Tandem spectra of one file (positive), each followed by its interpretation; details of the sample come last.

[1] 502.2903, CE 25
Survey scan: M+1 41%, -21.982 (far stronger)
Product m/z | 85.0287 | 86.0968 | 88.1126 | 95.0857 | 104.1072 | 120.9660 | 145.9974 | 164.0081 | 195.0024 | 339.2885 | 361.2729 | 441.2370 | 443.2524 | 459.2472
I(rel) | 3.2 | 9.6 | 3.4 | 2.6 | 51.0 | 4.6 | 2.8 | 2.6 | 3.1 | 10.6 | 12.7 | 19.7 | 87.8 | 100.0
annotation | - | C5H12N+ | - | - | C5H14NO+ | - | - | - | - | - | C21H38NaO3+ (C2H8NO4P lost) | C21H39NaO6P+ (C2H7NO lost) | C21H41NaO6P+ (C2H5NO lost) | C21H41NaO7P+ (C2H5N lost)
Best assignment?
Likely the lipid LPE 18:1 (C23H46NO7P, [M+Na]+). (p = 0.86). Observed at 129 s.

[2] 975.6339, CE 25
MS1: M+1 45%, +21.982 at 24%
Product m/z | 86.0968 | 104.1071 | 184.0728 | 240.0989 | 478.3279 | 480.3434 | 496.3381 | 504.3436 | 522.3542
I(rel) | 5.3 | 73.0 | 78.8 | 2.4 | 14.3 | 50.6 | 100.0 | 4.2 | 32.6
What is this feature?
Small ions: 104.1071 C5H14NO+, 86.0968 C5H12N+. Often a marker: 104.1071 (choline); isomers are possible. Observed at 131 s.

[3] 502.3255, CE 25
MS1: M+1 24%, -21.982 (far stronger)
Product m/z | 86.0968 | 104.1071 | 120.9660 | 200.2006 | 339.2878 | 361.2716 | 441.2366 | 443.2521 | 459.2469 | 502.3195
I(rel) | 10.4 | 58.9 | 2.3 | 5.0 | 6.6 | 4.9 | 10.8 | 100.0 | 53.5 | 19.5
annotation | C5H12N+ | C5H14NO+ | - | C12H26NO+ | C19H40NaO3+ (C5H10NO3P lost) | - | - | C21H41NaO6P+ (C3H9N lost) | - | -
What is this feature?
Likely the lipid LPC O-16:1 (C24H50NO6P, [M+Na]+). (p = 0.82). Observed at 133 s.

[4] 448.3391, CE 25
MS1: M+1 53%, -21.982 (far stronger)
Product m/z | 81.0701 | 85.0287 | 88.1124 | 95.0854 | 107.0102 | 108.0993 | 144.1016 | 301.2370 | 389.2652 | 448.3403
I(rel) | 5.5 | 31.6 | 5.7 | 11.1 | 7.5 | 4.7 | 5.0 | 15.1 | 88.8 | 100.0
annotation | C6H9+ | C4H5O2+ | C5H14N+ | C7H11+ | C4H4NaO2+ | - | C7H14NO2+ | C17H33O4+ (C8H14NNa lost) | C22H38NaO4+ (C3H9N lost) | precursor
Which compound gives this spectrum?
Tentatively the lipid CAR 18:1 (C25H47NO4, [M+Na]+). (p = 0.69). Observed at 134 s.

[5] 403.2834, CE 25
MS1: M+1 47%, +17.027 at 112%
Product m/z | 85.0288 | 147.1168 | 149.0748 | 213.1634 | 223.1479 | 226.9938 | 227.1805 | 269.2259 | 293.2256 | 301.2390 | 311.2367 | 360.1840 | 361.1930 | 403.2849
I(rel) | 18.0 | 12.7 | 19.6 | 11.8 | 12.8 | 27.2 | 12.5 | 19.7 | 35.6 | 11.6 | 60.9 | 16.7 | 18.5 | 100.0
annotation | C4H5O2+ | C11H15+ | - | C16H21+ (C9H18O4 lost) | - | - | C17H23+ (C8H16O4 lost) | C20H29+ (C5H10O4 lost) | C22H29+ (C3H10O4 lost) | C17H33O4+ (C8H6 lost) | C22H31O+ (C3H8O3 lost) | - | - | precursor
Annotation?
Ion formula probably C25H39O4+. (p = 0.83). Observed at 135 s.
Structure candidates for C25H38O4 [M+H]+, most likely first: CCC(=O)OC1CCC2C3CCC45CC6(O)CC(CC(C6)C4(C)C3CCC12C)O5: 10% | none of these: 90%

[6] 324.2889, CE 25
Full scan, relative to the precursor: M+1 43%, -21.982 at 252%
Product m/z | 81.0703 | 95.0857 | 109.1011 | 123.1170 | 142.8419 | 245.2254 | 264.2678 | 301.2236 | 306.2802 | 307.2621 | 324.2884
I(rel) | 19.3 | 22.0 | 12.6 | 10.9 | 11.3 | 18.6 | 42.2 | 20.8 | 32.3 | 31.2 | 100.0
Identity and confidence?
Composition C20H38NO2+; not identified further. Observed at 137 s.

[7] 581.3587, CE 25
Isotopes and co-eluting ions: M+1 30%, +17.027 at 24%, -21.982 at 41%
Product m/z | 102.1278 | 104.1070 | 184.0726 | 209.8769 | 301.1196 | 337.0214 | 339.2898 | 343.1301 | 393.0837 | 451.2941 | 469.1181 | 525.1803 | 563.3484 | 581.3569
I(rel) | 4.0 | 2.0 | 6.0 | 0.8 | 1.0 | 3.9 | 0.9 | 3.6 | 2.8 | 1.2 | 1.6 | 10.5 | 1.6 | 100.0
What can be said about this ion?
Small ions: 104.1070 C5H14NO+, 102.1278 C6H16N+. Often a marker: 104.1070 (choline); isomers are possible. Observed at 143 s.

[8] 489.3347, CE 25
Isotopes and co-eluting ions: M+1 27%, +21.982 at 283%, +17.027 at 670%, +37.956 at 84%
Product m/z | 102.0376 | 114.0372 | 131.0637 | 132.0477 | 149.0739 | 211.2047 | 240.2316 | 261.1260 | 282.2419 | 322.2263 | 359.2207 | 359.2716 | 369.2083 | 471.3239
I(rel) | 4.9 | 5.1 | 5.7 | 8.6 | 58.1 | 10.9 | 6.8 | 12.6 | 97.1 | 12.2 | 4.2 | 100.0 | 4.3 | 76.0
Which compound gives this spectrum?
C25H49N2O5S+; most likely C25H48N2O5S as [M+H]+. No structure assigned. Observed at 145 s.

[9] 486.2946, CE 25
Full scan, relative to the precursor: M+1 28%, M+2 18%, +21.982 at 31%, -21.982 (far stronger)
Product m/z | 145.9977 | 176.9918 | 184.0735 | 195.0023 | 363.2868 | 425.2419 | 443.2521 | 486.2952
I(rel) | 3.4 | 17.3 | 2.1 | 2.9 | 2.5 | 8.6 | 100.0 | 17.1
annotation | - | C3H7NaO5P+ | - | - | - | C21H39NaO5P+ (C2H7NO lost) | C21H41NaO6P+ (C2H5N lost) | precursor
Best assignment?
Likely the lipid LPE O-18:2 (C23H46NO6P, [M+Na]+). (p = 0.90). Observed at 146 s.

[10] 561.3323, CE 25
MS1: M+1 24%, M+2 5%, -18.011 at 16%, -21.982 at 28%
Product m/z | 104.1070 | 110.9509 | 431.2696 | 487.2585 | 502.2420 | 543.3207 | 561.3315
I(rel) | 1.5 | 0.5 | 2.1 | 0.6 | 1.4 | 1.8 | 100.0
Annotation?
Small ions: 104.1070 C5H14NO+. Often a marker: 104.1070 (choline); isomers are possible. Formula candidates: C34H45N2O5+ (72% of fragment height). Observed at 149 s.

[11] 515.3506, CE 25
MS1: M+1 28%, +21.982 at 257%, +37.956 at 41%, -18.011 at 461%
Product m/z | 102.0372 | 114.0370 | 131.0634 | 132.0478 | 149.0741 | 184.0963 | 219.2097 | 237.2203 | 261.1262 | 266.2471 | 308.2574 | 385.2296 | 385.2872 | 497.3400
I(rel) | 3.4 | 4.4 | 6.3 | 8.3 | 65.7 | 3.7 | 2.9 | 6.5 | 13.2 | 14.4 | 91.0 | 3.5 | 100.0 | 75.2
annotation | - | C5H8NS+ | C5H11N2S+ | C5H10NOS+ | C5H13N2OS+ | - | - | - | C11H21N2O3S+ | C17H32NO+ | - | - | C24H37N2O2+ (C3H14O3S lost) | C27H49N2O4S+ (H2O lost)
Which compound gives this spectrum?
C27H51N2O5S+; most likely C27H50N2O5S as [M+H]+. No structure assigned. Class: Fatty Acyls. (p = 0.84). Observed at 154 s.
Structure candidates for C27H50N2O5S [M+H]+, most likely first: CCCCCCC=CCCCCCCCC(=O)SCCNC(=O)CCNC(=O)C(O)C(C)(C)CO (in silico): 17% | none of these: 83%

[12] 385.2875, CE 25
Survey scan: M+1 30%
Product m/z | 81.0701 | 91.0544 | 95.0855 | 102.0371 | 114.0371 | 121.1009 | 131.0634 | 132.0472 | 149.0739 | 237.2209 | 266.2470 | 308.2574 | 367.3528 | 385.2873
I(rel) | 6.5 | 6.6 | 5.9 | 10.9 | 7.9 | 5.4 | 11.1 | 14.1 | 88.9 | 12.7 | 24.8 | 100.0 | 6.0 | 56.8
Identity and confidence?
Small ions: 121.1009 C9H13+, 95.0855 C7H11+, 91.0544 C7H7+, 81.0701 C6H9+. Observed at 157 s.

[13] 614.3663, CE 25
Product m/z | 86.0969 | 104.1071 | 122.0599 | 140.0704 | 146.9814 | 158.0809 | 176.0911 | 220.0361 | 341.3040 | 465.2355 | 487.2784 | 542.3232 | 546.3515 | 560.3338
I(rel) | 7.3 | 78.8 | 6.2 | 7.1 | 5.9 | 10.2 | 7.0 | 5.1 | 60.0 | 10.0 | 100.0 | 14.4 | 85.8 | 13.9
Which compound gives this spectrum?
Small ions: 104.1071 C5H14NO+, 86.0969 C5H12N+. Often a marker: 104.1071 (choline); isomers are possible. The spectrum may be mixed. Observed at 167 s.

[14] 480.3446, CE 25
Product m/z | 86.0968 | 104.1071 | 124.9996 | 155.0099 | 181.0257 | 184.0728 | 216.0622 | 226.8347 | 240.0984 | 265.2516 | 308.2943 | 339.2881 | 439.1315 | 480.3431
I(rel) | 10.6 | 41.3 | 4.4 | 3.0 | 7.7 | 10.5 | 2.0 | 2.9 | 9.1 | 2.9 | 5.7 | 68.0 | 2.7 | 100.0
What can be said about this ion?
Composition C24H51NO6P+; not identified further. The spectrum may be mixed. Observed at 167 s.

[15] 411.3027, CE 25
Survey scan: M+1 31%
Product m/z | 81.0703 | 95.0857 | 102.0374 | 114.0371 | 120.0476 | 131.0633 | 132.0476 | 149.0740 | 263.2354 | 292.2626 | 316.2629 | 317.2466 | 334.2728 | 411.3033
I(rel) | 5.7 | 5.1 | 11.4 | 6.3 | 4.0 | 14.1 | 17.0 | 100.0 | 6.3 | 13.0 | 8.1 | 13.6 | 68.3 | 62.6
annotation | C6H9+ | C7H11+ | C4H8NS+ | C5H8NS+ | C4H10NOS+ | C5H11N2S+ | C5H10NOS+ | C5H13N2OS+ | - | - | C21H34NO+ (C2H9NOS lost) | C21H33O2+ (C2H10N2S lost) | - | precursor
What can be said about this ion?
C23H43N2O2S+; most likely C23H42N2O2S as [M+H]+. No structure assigned. Class: Carboxylic acids and derivatives. (p = 0.86). Observed at 169 s.
Structure candidates for C23H42N2O2S [M+H]+, most likely first: CCCCCC=CCC=CCCCCCCCC(=O)NCCC(=O)NCCS (in silico): 22% | none of these: 78%

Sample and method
Organism or sample type: Mus musculus
MS platform: Thermo Q Exactive Plus Orbitrap
Sample: method: positive mode, reversed phase C18; treatment: 24 h fasting then N-acetylcysteine; time: 3 h NAC; material: liver; genotype: wild type; chromatography: Reversed phase; ACQUITY UPLC CSH C18 (100 x 2.1mm,1.7um)
Study: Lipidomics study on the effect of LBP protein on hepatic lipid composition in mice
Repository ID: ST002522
